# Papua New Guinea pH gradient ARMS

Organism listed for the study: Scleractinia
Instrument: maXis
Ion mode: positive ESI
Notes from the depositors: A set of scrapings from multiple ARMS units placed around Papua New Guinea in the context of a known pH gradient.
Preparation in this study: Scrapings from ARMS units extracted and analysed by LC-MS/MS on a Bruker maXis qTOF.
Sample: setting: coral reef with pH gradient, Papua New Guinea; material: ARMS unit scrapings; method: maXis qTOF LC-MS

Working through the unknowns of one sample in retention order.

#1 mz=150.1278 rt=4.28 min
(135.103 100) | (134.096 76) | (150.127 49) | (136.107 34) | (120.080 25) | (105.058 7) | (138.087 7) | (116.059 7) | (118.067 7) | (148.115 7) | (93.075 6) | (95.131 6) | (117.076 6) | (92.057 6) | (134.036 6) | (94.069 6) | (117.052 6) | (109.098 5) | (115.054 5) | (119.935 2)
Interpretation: Best ion formula, uncertain: C10H16N+. A better scan would help confirm this.
Assigned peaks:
150.127 = C10H16N+ precursor
134.096 = C9H12N+ (CH4 lost)
120.080 = C8H10N+ (C2H6 lost)

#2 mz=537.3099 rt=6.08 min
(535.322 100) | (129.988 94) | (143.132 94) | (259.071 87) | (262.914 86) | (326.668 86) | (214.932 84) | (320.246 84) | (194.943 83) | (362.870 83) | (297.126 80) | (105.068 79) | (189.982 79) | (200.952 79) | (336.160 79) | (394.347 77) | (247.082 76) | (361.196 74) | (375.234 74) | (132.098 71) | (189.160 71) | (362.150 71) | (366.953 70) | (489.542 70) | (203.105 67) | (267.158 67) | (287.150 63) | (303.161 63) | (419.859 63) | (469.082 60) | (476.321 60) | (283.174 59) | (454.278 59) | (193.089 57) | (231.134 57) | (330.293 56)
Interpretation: Best ion formula, uncertain: C24H52NaO7P2+. Another ion of the same compound would help confirm this.

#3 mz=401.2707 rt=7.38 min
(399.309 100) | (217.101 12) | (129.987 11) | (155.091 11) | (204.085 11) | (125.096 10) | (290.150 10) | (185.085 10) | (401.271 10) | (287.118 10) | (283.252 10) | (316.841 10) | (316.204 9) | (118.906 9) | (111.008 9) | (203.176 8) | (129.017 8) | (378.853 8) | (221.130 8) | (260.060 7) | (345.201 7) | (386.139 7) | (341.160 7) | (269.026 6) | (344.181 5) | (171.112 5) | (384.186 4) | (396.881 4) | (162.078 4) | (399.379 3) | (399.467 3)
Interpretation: Best ion formula, uncertain: C23H38NaO4+. Another ion of the same compound would help confirm this. Some main peaks are unassigned, so the spectrum may be mixed.

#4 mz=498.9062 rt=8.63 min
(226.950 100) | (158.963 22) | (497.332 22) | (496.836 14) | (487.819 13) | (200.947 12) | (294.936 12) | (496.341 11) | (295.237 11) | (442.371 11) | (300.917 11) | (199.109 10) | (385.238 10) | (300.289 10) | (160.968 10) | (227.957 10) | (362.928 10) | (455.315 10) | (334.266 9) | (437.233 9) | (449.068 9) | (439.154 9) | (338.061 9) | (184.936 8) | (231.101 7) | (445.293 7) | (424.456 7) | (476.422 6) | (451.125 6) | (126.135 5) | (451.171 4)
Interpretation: Reads as inorganic or metal-containing ion. A better scan would help confirm this.

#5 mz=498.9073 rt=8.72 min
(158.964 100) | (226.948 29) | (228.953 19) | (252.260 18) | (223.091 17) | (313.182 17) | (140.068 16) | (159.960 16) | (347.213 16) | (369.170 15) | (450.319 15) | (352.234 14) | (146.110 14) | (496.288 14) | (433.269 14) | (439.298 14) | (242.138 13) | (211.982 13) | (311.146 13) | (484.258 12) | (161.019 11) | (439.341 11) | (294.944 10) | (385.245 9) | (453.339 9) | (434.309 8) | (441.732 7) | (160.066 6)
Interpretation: Reads as inorganic or metal-containing ion. A better scan would help confirm this.

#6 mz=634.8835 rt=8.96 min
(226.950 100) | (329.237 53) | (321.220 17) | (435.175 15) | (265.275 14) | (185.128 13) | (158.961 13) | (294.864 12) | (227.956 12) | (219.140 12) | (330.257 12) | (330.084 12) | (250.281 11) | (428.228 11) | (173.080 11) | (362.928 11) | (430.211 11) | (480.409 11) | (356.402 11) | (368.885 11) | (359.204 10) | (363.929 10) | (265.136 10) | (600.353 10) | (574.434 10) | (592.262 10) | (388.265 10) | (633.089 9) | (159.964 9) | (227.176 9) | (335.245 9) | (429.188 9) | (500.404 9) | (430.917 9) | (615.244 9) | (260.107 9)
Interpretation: Reads as inorganic or metal-containing ion. A better scan would help confirm this.

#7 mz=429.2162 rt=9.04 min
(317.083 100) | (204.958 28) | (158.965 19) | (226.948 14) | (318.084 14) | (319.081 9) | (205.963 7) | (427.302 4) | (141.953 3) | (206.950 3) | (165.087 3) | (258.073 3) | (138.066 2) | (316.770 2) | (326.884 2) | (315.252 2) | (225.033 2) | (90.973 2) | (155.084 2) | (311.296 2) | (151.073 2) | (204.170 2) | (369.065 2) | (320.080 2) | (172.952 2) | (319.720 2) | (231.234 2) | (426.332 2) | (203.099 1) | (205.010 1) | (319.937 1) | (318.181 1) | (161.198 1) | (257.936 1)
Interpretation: Best ion formula, uncertain: C22H29N4O5+. This spectrum alone may not be enough to confirm it. Some main peaks are unassigned, so the spectrum may be mixed.

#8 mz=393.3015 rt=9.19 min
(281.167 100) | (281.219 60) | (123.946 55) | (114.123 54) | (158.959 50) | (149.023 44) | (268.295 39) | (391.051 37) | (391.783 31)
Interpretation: Composition C22H42NaO4+; not identified further. A better scan would help confirm this.

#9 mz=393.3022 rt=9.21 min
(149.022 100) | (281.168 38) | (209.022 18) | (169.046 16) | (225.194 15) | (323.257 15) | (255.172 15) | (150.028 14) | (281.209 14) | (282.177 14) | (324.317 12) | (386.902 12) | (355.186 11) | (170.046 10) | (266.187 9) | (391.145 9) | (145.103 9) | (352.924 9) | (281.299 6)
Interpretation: Composition C22H42NaO4+; not identified further. A better scan would help confirm this.

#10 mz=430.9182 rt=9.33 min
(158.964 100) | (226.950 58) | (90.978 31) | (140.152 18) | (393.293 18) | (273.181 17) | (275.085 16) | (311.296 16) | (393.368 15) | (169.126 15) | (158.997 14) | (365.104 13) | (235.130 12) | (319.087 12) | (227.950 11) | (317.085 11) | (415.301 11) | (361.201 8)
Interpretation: Reads as inorganic or metal-containing ion. A better scan would help confirm this.

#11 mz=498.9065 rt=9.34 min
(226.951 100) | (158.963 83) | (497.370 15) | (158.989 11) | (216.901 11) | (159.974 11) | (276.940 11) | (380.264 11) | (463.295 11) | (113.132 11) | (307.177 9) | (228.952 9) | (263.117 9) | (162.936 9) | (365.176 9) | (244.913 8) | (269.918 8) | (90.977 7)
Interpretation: Reads as inorganic or metal-containing ion. A better scan would help confirm this.

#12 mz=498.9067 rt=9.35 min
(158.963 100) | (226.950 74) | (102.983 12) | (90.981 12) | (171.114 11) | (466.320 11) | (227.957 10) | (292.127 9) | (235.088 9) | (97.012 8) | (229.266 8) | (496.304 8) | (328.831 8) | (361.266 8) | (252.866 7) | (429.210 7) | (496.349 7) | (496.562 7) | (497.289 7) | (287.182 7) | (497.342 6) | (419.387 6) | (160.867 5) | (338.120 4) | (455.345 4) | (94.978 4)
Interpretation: Reads as inorganic or metal-containing ion. A better scan would help confirm this.

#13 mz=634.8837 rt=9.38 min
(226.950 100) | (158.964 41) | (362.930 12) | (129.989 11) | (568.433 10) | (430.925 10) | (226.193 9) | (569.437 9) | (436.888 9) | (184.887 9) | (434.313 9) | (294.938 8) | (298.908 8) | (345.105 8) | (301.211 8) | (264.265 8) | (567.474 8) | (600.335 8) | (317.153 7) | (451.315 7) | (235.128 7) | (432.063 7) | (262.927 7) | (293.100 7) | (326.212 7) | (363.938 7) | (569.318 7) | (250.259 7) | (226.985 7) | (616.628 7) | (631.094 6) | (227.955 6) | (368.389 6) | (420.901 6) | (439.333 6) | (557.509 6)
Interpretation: Reads as inorganic or metal-containing ion. A better scan would help confirm this.

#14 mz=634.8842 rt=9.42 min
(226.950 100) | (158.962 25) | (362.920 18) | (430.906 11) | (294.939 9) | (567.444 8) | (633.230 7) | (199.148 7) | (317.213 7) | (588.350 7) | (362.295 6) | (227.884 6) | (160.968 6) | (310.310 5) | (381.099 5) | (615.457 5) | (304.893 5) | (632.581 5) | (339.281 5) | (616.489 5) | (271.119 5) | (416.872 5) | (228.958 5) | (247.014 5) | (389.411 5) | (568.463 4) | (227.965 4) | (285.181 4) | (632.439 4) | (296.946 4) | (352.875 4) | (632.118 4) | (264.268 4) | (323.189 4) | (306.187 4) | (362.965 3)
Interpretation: Reads as inorganic or metal-containing ion. A better scan would help confirm this.

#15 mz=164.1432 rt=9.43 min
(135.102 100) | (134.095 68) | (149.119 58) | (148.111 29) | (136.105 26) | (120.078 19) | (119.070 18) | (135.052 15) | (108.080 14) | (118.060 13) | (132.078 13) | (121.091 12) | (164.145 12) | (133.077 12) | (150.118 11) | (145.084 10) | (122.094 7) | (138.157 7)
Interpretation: Likely formula C11H17N ([M+H]+, ion C11H18N+). A better scan would help confirm this.
Assigned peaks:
164.145 = C11H18N+ precursor
148.111 = C10H14N+ (CH4 lost)
134.095 = C9H12N+ (C2H6 lost)
108.080 = C7H10N+ (C4H8 lost)

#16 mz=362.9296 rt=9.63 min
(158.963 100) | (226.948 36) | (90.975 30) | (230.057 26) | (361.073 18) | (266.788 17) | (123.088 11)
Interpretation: Reads as inorganic or metal-containing ion.
